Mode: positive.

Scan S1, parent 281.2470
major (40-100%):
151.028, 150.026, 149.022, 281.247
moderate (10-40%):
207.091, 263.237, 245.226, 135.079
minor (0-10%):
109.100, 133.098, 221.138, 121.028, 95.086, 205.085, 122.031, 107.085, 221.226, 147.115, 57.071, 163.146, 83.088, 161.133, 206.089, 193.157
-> Ion formula C18H33O2+; adduct and structure open. This scan alone may not settle the call. Some main peaks are unassigned, so the spectrum may be mixed. RT = 1.9 min

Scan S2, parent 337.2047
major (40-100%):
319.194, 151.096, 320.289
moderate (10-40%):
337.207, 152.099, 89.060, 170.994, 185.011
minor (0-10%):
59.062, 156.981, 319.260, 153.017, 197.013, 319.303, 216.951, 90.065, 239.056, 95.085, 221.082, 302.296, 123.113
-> Mass differences fit H2O to 319.194. By mass alone: 95.085 C7H11+, 89.060 C4H9O2+. RT = 1.9 min

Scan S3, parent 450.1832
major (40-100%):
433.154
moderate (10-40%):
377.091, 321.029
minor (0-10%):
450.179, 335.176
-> Mass differences fit NH3 to 433.154. Tentative formulas, best first: C22H26F2N3O5+ 0.45; C23H29N3NaO3S+ 0.14. RT = 2.1 min

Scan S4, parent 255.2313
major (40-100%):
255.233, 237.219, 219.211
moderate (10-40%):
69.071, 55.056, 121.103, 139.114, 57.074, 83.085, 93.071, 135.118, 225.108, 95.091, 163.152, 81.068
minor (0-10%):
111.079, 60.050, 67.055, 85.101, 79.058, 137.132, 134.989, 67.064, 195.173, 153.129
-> Ion formula C16H31O2+; adduct and structure open. RT = 2.2 min

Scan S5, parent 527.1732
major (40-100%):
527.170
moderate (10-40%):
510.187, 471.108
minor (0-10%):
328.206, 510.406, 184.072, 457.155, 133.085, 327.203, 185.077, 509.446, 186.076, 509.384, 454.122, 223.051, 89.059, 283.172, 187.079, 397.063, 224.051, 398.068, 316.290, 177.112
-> Mass differences fit C4H8 to 471.108. By mass alone: 89.059 C4H9O2+. RT = 2.2 min

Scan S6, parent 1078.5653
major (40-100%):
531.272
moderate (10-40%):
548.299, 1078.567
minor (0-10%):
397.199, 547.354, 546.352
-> Ion formula probably C66H80NO12+. Another ion of the same compound would help confirm this. Some main peaks are unassigned, so the spectrum may be mixed. RT = 2.2 min

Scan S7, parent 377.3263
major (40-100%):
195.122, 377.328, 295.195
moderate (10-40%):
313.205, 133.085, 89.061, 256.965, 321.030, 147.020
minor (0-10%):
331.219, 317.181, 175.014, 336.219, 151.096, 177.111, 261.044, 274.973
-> Ion formula probably C21H45O5+. This scan alone may not settle the call. RT = 2.2 min

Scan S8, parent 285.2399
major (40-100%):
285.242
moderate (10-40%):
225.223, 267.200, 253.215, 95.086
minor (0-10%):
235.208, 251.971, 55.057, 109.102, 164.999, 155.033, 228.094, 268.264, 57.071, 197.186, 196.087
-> By mass alone: 57.071 C4H9+. RT = 2.2 min

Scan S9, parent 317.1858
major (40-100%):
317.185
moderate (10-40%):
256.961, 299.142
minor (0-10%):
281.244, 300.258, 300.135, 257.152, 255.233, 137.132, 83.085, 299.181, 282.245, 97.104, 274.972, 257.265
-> By mass alone: 137.132 C10H17+, 83.085 C6H11+. RT = 2.2 min

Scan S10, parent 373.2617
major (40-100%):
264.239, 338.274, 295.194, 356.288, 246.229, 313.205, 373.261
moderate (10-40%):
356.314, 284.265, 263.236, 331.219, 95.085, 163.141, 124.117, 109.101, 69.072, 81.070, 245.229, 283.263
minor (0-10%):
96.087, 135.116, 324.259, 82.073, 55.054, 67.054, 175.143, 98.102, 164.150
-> By mass alone: 135.116 C10H15+, 109.101 C8H13+, 81.070 C6H9+, 67.054 C5H7+, 55.054 C4H7+. RT = 2.3 min

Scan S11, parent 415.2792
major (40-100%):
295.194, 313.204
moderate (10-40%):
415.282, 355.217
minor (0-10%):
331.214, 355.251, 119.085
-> Ion formula probably C21H44KO5+. Another ion of the same compound would help confirm this. Some main peaks are unassigned, so the spectrum may be mixed. RT = 2.3 min

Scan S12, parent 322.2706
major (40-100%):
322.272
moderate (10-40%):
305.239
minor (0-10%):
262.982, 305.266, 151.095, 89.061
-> Ion formula C18H37NNaO2+; adduct and structure open. Another ion of the same compound would help confirm this. RT = 2.3 min

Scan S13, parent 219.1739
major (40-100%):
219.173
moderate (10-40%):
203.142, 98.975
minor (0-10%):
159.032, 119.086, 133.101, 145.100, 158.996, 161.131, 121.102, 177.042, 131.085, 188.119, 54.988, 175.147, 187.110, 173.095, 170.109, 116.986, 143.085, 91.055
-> Ion formula C15H23O+; adduct and structure open. RT = 2.5 min

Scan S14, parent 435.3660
major (40-100%):
239.148 [C10H23O6+ (C14H28 lost)]
moderate (10-40%):
417.336, 133.086, 89.060, 399.327, 375.235
minor (0-10%):
177.113, 293.252, 393.239, 417.374, 221.135, 399.360, 229.001
-> Ion formula probably C24H51O6+. RT = 2.6 min.
Candidates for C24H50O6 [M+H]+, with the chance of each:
  CCCCCCCCCCCCCCOCCOCCOCCOCCOCCO, p=38%
  other, p=62%

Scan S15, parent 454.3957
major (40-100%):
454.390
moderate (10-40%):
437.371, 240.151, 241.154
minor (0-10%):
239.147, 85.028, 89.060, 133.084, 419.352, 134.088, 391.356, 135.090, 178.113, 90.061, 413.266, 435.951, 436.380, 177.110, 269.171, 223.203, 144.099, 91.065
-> By mass alone: 89.060 C4H9O2+, 85.028 C4H5O2+. RT = 2.6 min

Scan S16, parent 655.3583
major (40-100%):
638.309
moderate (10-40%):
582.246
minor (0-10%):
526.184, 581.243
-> Tentative formulas, best first: C30H55O15+ 0.09. RT = 2.7 min

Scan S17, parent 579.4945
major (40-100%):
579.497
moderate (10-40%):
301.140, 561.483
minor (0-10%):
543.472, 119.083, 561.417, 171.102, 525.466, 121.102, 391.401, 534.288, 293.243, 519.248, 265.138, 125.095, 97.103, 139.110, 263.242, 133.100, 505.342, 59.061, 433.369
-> Mass differences fit H2O to 561.483, 2 H2O to 543.472. By mass alone: 121.102 C9H13+. Tentative formulas, best first: C31H67N2O7+ 0.46; C34H68NaO5+ 0.15. RT = 3.0 min

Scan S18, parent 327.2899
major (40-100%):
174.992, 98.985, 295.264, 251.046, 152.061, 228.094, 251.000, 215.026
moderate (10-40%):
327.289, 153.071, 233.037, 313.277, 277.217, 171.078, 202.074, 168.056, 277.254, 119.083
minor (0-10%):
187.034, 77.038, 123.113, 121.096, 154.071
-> Ion formula probably C20H39O3+. The call may need more than this one scan. RT = 3.0 min

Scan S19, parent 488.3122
major (40-100%):
488.312 [precursor], 445.269 [C21H43NaO6P+ (C2H5N lost)]
moderate (10-40%):
427.262
minor (0-10%):
176.992 [C3H7NaO5P+], 453.361, 389.302, 74.097 [C4H12N+], 120.967, 453.394, 313.275
-> Ion C23H48NNaO6P+, likely [M+Na]+ of C23H48NO6P; structure open. Class: Glycerophospholipids. RT = 3.0 min

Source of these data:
Organism or sample type: Homo sapiens
Study design: Serum lipidomics of patients with secondary progressive multiple sclerosis (SPMS) compared with benign multiple sclerosis (BMS). The aim is to find lipid biomarkers that distinguish SPMS from BMS. Pooled plasma, lipid standards and experiment pool runs serve as controls.
Preparation in this study: Serum lipid extraction.
Method: LC-QTOF positive mode
Material: serum
Clinical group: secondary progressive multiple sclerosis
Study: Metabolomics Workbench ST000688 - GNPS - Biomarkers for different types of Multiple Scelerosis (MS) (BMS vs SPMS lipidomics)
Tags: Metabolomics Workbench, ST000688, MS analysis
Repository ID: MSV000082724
